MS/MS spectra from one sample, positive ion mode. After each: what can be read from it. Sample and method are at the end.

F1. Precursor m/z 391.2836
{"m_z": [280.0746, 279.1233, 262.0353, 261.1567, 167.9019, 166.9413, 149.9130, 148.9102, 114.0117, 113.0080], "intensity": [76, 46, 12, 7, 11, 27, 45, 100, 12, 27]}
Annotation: Best ion formula, uncertain: C24H39O4+. A better scan would help confirm this. Some main peaks are unassigned, so the spectrum may be mixed. tR 14.0 min.

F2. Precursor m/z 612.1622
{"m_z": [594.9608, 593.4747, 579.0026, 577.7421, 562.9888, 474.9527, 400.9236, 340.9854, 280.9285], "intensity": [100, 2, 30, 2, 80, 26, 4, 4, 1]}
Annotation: Reads as siloxane background ion. A better scan would help confirm this. (p = 0.93). tR 14.1 min.

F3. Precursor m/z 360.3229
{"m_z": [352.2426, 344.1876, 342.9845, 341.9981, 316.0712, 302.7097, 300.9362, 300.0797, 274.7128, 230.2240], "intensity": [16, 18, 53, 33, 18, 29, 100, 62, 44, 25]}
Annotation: Best ion formula, uncertain: C22H43NNaO+. This ion alone may not settle the call. Some main peaks are unassigned, so the spectrum may be mixed. tR 14.1 min.

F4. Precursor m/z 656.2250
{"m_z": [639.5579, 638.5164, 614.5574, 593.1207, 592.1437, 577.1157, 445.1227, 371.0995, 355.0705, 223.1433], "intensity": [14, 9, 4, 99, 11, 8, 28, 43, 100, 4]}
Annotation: Reads as siloxane background ion. A better scan would help confirm this. (p = 0.93). tR 14.2 min.

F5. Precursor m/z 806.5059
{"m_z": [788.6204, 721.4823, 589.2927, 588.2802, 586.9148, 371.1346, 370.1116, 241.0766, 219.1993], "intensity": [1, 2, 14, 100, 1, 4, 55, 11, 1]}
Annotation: Best ion formula, uncertain: C48H69N3NaO6+. A better scan would help confirm this. tR 14.3 min.

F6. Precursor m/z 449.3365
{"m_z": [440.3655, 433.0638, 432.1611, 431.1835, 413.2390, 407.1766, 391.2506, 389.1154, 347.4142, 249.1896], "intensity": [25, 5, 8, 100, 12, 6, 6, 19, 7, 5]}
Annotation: Best ion formula, uncertain: C26H45N2O4+. A better scan would help confirm this. Some main peaks are unassigned, so the spectrum may be mixed. tR 14.4 min.

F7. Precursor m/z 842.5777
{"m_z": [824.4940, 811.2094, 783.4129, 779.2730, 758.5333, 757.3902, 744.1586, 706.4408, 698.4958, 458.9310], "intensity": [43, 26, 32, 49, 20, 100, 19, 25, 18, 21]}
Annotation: Best ion formula, uncertain: C50H76N5O6+. This ion alone may not settle the call. Some main peaks are unassigned, so the spectrum may be mixed. tR 14.4 min.

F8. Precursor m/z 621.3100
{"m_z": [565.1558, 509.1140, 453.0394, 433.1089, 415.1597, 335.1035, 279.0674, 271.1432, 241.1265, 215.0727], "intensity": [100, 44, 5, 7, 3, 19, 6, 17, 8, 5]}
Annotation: Ion formula C33H51O7P2+; adduct and structure open. A better scan would help confirm this. Some main peaks are unassigned, so the spectrum may be mixed. tR 14.5 min.

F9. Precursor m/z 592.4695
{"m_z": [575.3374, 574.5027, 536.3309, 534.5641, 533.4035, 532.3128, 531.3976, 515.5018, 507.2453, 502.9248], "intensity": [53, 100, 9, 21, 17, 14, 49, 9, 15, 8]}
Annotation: Ion formula C32H67NO6P+; adduct and structure open. A better scan would help confirm this. Some main peaks are unassigned, so the spectrum may be mixed. tR 14.8 min.

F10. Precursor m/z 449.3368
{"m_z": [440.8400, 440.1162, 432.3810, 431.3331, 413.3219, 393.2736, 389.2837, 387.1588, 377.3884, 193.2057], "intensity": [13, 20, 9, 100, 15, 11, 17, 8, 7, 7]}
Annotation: Best ion formula, uncertain: C26H45N2O4+. Some main peaks are unassigned, so the spectrum may be mixed. tR 15.0 min.

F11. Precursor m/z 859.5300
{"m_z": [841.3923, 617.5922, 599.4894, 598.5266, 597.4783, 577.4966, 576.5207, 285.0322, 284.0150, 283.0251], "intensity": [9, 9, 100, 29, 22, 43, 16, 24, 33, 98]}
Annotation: Tentatively the lipid PI 34:1 (C43H81O13P, [M+Na]+). (p = 0.70). tR 15.1 min.
Peak assignments: m/z 599.4894 C35H67O7+

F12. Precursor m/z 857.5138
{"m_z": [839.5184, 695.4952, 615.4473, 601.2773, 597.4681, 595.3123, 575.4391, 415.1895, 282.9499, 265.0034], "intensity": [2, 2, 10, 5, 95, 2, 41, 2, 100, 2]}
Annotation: Ion formula C43H79NaO13P+; adduct and structure open. Class: Glycerophospholipids. A better scan would help confirm this. (p = 0.96). tR 15.2 min.
Peak assignments: m/z 575.4391 C30H65NaO6P+; m/z 597.4681 C33H66NaO7+; m/z 601.2773 C27H47NaO11P+; m/z 615.4473 C34H63O9+

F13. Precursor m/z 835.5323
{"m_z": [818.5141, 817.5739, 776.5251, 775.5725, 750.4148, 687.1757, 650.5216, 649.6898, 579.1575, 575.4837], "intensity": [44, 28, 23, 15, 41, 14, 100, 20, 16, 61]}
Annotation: Best ion formula, uncertain: C48H76NaO10+. A better scan would help confirm this. tR 15.2 min.

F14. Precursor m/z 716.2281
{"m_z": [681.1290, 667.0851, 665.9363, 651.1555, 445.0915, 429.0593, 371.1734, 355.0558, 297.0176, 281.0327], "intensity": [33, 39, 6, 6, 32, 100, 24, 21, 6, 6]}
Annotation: Reads as siloxane background ion. A better scan would help confirm this. (p = 0.93). tR 15.2 min.

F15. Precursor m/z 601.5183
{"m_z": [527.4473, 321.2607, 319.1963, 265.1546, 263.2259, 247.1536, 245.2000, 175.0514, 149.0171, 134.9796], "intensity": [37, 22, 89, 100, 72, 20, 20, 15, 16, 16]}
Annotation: Best ion formula, uncertain: C39H69O4+. A better scan would help confirm this. Some main peaks are unassigned, so the spectrum may be mixed. tR 15.3 min.

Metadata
Sample origin: Homo sapiens
MS platform: LTQ Velos ETD
Material: blood plasma
Clinical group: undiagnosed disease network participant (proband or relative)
Method: LC-MS/MS lipidomics, positive mode
Project: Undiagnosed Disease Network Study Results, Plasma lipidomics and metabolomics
